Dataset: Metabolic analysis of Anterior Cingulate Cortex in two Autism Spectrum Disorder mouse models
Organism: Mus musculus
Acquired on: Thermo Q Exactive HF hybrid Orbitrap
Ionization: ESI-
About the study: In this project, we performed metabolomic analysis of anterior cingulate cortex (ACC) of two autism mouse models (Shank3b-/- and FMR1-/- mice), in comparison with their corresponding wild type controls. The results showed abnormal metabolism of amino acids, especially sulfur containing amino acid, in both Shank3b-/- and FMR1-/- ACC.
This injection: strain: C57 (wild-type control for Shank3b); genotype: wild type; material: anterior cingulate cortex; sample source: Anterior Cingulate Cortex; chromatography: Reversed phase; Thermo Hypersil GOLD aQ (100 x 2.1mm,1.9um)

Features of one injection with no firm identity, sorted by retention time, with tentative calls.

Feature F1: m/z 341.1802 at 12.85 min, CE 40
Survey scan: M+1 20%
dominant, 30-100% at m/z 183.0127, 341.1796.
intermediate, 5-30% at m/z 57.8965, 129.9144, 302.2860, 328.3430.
Tentative composition C18H29O4S-. This scan alone may not settle the call. Estimated probability 0.70.
Peaks:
- 341.1796: C18H29O4S- (precursor)
- 183.0127: C8H7O3S-

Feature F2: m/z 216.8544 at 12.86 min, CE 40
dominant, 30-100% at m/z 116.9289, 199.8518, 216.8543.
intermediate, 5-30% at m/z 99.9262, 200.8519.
Likely inorganic or metal-containing ion. Estimated probability 0.80.

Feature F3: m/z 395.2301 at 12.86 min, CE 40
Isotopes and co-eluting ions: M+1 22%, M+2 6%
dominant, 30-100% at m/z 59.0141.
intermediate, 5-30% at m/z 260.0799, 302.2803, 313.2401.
Tentative composition C18H35O9-. This scan alone may not settle the call. Estimated probability 0.72.
Peaks:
- 59.0141: C2H3O2-

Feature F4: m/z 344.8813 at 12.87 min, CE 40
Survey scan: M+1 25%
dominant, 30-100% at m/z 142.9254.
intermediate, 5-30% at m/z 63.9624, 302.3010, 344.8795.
Likely inorganic or metal-containing ion. Estimated probability 0.80.

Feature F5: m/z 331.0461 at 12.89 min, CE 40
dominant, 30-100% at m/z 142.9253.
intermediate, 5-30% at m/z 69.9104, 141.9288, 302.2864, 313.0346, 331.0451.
Likely inorganic or metal-containing ion. This scan alone may not settle the call. Estimated probability 0.78. The spectrum may be mixed.

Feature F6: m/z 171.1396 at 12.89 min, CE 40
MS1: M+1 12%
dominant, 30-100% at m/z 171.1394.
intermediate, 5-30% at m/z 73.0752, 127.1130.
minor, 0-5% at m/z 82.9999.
Likely formula C10H20O2 ([M-H]-, ion C10H19O2-).

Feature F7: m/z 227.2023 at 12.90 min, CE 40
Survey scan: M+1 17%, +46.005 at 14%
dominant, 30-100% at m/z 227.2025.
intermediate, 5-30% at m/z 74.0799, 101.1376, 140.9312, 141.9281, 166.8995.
Tentative composition C14H27O2-.

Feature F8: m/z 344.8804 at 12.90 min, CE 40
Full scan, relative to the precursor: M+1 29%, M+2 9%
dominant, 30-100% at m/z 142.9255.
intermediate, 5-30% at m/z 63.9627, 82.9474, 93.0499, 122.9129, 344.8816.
Likely inorganic or metal-containing ion. Estimated probability 0.65.

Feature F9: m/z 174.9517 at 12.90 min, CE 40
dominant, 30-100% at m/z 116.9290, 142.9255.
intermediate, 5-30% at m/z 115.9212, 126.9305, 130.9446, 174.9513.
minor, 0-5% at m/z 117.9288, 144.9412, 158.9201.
Likely inorganic or metal-containing ion. Estimated probability 0.80.

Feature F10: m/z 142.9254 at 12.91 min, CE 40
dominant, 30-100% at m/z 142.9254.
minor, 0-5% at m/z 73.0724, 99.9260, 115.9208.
Likely formula C3HBrN2 ([M-H]-, ion C3BrN2-).

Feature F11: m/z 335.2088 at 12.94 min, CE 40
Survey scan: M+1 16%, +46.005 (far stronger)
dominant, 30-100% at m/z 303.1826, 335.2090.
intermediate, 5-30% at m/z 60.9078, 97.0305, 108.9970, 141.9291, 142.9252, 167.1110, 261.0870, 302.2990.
Precursor loses CH4O to 303.1826. Candidate ion formulas, none certain: C16H31O7- (score 0.43, explains 30%).

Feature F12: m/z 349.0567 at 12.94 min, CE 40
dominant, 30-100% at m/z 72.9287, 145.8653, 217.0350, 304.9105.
Likely inorganic or metal-containing ion. Estimated probability 0.65. The spectrum may be mixed.

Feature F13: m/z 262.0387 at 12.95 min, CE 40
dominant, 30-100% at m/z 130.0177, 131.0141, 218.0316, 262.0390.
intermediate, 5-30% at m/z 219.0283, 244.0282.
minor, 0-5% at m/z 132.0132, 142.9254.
Likely metal adduct ion. Estimated probability 0.60.

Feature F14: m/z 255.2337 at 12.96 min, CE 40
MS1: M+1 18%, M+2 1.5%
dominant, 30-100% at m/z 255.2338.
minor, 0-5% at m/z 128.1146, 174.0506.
Composition C16H31O2-; not identified further. This scan alone may not settle the call.

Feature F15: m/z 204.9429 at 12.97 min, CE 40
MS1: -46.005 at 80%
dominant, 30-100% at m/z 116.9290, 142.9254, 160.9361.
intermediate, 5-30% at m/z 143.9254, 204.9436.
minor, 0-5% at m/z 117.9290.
Likely inorganic or metal-containing ion. Estimated probability 0.80.

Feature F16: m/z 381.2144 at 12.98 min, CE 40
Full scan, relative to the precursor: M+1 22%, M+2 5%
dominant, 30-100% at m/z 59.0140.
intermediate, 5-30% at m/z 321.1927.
Precursor loses C2H4O2 to 321.1927. Candidate ion formulas, none certain: C17H33O9- (score 0.69, explains 71%). Under C17H33O9-: main product ions: 321.1927 C15H29O7-, 59.0140 C2H3O2-.

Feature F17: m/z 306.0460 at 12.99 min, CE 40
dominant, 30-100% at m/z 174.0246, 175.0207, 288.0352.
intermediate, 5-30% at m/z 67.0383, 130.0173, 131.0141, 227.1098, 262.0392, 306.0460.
Precursor loses H2O to 288.0352. Candidate ion formulas, none certain: C14H10ClFN3O2- (score 0.69, explains 88%). If right, neutral C14H11ClFN3O2, [M-H]-. Under C14H10ClFN3O2-: fragments: 288.0352 C14H8ClFN3O-, 262.0392 C12H9ClN3O2-, 174.0246 C6H6ClFN3-, 130.0173 C4H5ClN3-.

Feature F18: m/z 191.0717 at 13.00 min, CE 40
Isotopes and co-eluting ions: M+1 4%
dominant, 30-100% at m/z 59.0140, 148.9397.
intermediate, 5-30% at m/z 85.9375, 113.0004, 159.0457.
Precursor loses CH4O to 159.0457.

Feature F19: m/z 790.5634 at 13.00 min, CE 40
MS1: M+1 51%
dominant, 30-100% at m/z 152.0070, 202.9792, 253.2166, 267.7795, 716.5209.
Tentative composition C42H81NO10P-.

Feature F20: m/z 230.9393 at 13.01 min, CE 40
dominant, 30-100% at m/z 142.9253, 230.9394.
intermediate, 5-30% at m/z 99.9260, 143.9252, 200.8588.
Likely inorganic or metal-containing ion. Estimated probability 0.80.

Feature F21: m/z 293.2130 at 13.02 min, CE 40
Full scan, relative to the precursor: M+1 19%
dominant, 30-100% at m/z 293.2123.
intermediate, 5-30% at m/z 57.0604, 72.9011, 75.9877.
Composition C18H29O3-; not identified further. This scan alone may not settle the call.

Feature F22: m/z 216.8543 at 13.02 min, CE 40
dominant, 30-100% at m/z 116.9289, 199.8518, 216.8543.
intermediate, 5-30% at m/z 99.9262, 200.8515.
Likely inorganic or metal-containing ion. Estimated probability 0.80.

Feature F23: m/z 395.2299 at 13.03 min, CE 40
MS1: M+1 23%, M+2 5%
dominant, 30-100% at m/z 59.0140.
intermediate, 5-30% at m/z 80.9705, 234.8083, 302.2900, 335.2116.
Tentative composition C18H35O9-. This scan alone may not settle the call. Estimated probability 0.72.
Peaks:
- 59.0140: C2H3O2-

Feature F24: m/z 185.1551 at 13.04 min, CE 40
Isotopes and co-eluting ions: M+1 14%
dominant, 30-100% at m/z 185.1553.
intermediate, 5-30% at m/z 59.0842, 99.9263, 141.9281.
Likely formula C11H22O2 ([M-H]-, ion C11H21O2-).

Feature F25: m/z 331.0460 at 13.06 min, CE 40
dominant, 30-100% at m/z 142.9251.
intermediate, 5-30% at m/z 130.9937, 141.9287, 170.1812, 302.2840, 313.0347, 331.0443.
Precursor loses H2O to 313.0347. Candidate ion formulas, none certain: C16H16BrN2O- (score 0.41, explains 46%).

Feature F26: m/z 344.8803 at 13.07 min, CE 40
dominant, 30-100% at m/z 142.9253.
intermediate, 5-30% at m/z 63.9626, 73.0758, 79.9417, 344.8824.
Likely inorganic or metal-containing ion. Estimated probability 0.65.

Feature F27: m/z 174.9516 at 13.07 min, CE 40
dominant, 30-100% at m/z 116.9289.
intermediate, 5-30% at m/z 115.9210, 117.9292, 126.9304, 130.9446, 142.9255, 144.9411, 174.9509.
Likely inorganic or metal-containing ion. Estimated probability 0.80.

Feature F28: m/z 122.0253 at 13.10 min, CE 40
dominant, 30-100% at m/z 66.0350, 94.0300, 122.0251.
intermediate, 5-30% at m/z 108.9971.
Likely formula C6H5NO2 ([M-H]-, ion C6H4NO2-). Estimated probability 0.90.
Peaks:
- 122.0251: C6H4NO2- (precursor)
- 94.0300: C5H4NO- loss of CO
- 66.0350: C4H4N- loss of C2O2

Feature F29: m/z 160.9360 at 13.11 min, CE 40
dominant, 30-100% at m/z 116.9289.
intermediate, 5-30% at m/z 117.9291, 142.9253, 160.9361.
Likely inorganic or metal-containing ion. Estimated probability 0.80.

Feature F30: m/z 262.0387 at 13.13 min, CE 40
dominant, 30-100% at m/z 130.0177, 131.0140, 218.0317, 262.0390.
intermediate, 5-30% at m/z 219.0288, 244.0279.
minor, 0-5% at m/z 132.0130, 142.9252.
Likely metal adduct ion. Estimated probability 0.60.

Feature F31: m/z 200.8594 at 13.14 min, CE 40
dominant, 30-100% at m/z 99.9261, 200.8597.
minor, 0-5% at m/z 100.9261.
Likely inorganic or metal-containing ion. This scan alone may not settle the call. Estimated probability 0.78.

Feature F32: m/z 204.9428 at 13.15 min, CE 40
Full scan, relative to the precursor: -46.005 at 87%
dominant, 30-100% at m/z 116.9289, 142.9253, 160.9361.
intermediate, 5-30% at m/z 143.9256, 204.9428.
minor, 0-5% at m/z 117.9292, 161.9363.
Likely inorganic or metal-containing ion. Estimated probability 0.80.

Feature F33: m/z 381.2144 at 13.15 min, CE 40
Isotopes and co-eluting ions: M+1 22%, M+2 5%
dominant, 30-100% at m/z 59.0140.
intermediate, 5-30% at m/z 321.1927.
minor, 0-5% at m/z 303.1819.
Precursor loses C2H4O2 to 321.1927. Candidate ion formulas, none certain: C17H33O9- (score 0.89, explains 84%). Under C17H33O9-: main product ions: 321.1927 C15H29O7-, 59.0140 C2H3O2-.

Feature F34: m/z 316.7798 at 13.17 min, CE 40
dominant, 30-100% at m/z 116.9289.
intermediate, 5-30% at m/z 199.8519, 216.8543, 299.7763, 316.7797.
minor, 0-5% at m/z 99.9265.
Likely inorganic or metal-containing ion. Estimated probability 0.80.
